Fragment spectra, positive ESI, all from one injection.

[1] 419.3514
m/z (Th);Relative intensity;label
107.0496;100;C7H7O+
71.0455;46;
149.0601;32;C9H9O2+
71.0497;14;C4H7O+
386.0246;6;
342.1196;6;
402.8204;6;
119.9782;6;
80.0150;5;
124.9627;5;
ID: Best ion formula, uncertain: C27H47O3+. Retention 22.3 min.
Candidates for C27H46O3 [M+H]+, with the chance of each: 6% 21-(4-hydroxyphenyl)henicosanoic acid, O=C(O)CCCCCCCCCCCCCCCCCCCCc1ccc(O)cc1 | 4% octadecyl 3-(4-hydroxyphenyl)propanoate, CCCCCCCCCCCCCCCCCCOC(=O)CCc1ccc(O)cc1 | 4% 3-(4-octadecoxyphenyl)propanoic acid, CCCCCCCCCCCCCCCCCCOc1ccc(CCC(=O)O)cc1 | 3% 3-(4-hydroxyphenyl)propyl octadecanoate, CCCCCCCCCCCCCCCCCC(=O)OCCCc1ccc(O)cc1 | 3% CCCCCCCCCCCCCCCC(=O)OCc1ccc(OC(C)(C)C)cc1 (in silico) | 80% something else

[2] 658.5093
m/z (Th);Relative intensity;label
70.9584;100;
133.0859;66;C6H13O3+
89.0605;44;C4H9O2+
459.2796;38;C20H43O11+
177.1128;16;C8H17O4+
391.7596;8;
525.4195;7;
582.0536;7;
158.9908;7;
131.0709;6;C6H11O3+
288.8801;6;
ID: Likely formula C33H68O11 ([M+NH4]+, ion C33H72NO11+). Retention 22.3 min.
Candidates for C33H68O11 [M+NH4]+, with the chance of each: 22% C13-Alcohol-10-ethoxylate, CCCCCCCCCCCCCOCCOCCOCCOCCOCCOCCOCCOCCOCCOCCO | 78% something else

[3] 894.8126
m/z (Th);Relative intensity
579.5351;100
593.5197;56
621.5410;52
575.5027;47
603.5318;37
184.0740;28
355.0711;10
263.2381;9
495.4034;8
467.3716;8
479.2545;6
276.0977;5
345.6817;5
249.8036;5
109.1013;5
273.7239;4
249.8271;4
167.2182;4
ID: Composition C55H108NO7+; not identified further. A better scan would help confirm this. Retention 22.5 min.

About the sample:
Instrument: Q Exactive
Material: lipid standard mix
Run type: standard
Title: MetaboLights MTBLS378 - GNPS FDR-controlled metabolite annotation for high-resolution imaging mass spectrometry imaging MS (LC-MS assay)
Tags: GNPS Metabolomics MetaboLights
